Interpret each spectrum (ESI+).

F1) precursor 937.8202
+++ 50-100%	69.0342 [C4H5O+] 81.0705 [C6H9+] 83.0860 [C6H11+] 89.0603 95.0860 [C7H11+] 97.1015 [C7H13+] 105.0701 [C8H9+] 109.1016 [C8H13+] 937.8215 [precursor]
++ 10-50%	69.0706 [C5H9+] 71.0863 [C5H11+] 85.1016 [C6H13+] 149.0185 633.5828
Result: Tentative composition C59H110NaO6+. RT = 12.5 min

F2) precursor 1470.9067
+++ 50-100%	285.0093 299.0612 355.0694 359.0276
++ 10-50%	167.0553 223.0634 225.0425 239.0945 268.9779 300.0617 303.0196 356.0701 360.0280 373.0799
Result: Likely siloxane background ion. RT = 12.5 min

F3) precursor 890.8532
+++ 50-100%	71.0863 [C5H11+] 85.1018 [C6H13+]
++ 10-50%	69.0343 [C4H5O+] 69.0706 [C5H9+] 81.0705 [C6H9+] 83.0861 [C6H11+] 95.0860 [C7H11+] 97.1016 [C7H13+] 105.0702 [C8H9+] 109.1015 [C8H13+] 121.1013 [C9H13+] 123.1174 135.1169 [C10H15+] 149.0184
Result: Tentative composition C57H112NO5+. RT = 12.9 min

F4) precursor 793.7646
+++ 50-100%	57.0707 [C4H9+] 71.0862 [C5H11+] 85.1017 [C6H13+]
++ 10-50%	57.0343 [C3H5O+] 69.0342 [C4H5O+] 81.0704 [C6H9+] 83.0860 [C6H11+] 95.0859 [C7H11+] 97.1016 [C7H13+] 109.1014 [C8H13+] 123.1171 130.1591 149.0185 236.1493
Result: Ion C51H101O5+, likely [M+H]+ of C51H100O5; structure open. Likely class: Glycerolipids. RT = 12.4 min

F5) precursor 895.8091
+++ 50-100%	69.0342 [C4H5O+] 95.0860 [C7H11+] 895.8087 [precursor]
++ 10-50%	69.0706 [C5H9+] 71.0862 [C5H11+] 81.0704 [C6H9+] 83.0861 [C6H11+] 85.1017 [C6H13+] 97.1015 [C7H13+] 109.1014 [C8H13+] 111.1170 [C8H15+] 123.1170 149.0186 155.0702 [C8H11O3+]
Result: Tentative composition C57H108NaO5+. RT = 12.7 min

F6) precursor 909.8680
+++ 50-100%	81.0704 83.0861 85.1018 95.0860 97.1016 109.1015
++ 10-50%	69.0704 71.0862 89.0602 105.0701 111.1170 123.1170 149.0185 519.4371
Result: Tentative composition C57H114NO6+. Likely class: Glycerolipids. What was isolated is the M+1 isotope of that ion. RT = 12.7 min

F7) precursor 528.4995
+++ 50-100%	57.0707 [C4H9+] 71.0862 [C5H11+] 80.9484 85.1018 [C6H13+] 129.0547 [C6H9O3+] 147.0651 [C6H11O4+] 149.0186
++ 10-50%	89.0602 90.9774 95.0859 [C7H11+] 101.0601 [C5H9O2+] 105.0701 [C8H9+] 111.0442 [C6H7O2+] 385.1783
Result: Tentative composition C32H66NO4+. This ion alone may not settle the call. RT = 12.9 min

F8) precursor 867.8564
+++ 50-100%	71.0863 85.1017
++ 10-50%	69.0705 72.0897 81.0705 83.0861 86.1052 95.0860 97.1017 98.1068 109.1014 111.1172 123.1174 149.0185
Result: Fragments with one fitting formula: 111.1172 C8H15+, 109.1014 C8H13+, 97.1017 C7H13+, 95.0860 C7H11+, 85.1017 C6H13+, 83.0861 C6H11+, 81.0705 C6H9+, 71.0863 C5H11+, 69.0705 C5H9+. RT = 12.9 min

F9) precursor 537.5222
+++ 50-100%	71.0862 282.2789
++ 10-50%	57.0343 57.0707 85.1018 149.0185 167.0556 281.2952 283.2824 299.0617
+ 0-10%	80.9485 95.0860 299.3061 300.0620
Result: Fragments with one fitting formula: 95.0860 C7H11+, 85.1018 C6H13+, 71.0862 C5H11+. RT = 12.9 min

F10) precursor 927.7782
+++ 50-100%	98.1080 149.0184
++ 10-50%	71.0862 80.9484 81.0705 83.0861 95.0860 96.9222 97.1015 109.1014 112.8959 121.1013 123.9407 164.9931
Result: Composition C57H108KO6+; not identified further. This ion alone may not settle the call. RT = 12.5 min

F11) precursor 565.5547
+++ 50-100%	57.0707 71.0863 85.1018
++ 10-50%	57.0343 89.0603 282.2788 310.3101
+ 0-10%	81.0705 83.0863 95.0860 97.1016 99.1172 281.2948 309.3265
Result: Fragments with one fitting formula: 99.1172 C7H15+, 97.1016 C7H13+, 95.0860 C7H11+, 89.0603 C4H9O2+, 85.1018 C6H13+, 83.0863 C6H11+, 81.0705 C6H9+, 71.0863 C5H11+. RT = 12.9 min

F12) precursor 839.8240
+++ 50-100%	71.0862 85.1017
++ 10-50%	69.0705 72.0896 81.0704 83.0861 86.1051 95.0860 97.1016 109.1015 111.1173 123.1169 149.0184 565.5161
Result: Fragments with one fitting formula: 111.1173 C8H15+, 109.1015 C8H13+, 97.1016 C7H13+, 95.0860 C7H11+, 85.1017 C6H13+, 83.0861 C6H11+, 81.0704 C6H9+, 71.0862 C5H11+, 69.0705 C5H9+. RT = 12.4 min

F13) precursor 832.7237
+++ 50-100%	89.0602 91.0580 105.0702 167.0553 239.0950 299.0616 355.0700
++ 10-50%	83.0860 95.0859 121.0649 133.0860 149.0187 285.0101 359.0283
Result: Fragments with one fitting formula: 133.0860 C6H13O3+, 121.0649 C8H9O+, 105.0702 C8H9+, 95.0859 C7H11+, 89.0602 C4H9O2+, 83.0860 C6H11+. Often a marker: 133.0860 (polyethylene glycol unit), 89.0602 (polyethylene glycol unit); isomers are possible. RT = 12.4 min

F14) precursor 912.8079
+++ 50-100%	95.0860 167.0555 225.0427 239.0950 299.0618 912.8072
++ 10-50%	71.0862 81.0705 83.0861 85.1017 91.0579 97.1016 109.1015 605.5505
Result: Tentative composition C57H108NaO6+. What was isolated is the M+1 isotope of that ion. RT = 12.5 min

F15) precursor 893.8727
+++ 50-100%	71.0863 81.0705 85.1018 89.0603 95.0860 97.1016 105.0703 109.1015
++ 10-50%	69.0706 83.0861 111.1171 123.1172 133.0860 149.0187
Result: Fragments with one fitting formula: 133.0860 C6H13O3+, 111.1171 C8H15+, 109.1015 C8H13+, 105.0703 C8H9+, 97.1016 C7H13+, 95.0860 C7H11+, 89.0603 C4H9O2+, 85.1018 C6H13+, 83.0861 C6H11+, 81.0705 C6H9+, 71.0863 C5H11+, 69.0706 C5H9+. Often a marker: 133.0860 (polyethylene glycol unit), 89.0603 (polyethylene glycol unit); isomers are possible. RT = 12.8 min

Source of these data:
Source: Mus musculus
Mass spectrometer: Q Exactive Plus
Run details: strain: Neuro-2a; treatment: acetamiprid; material: cells
Project: Integrated non-targeted lipidomics and metabolomics analyses for fluctuations of neonicotinoids imidacloprid and acetamiprid on Neuro-2a cells
Keywords: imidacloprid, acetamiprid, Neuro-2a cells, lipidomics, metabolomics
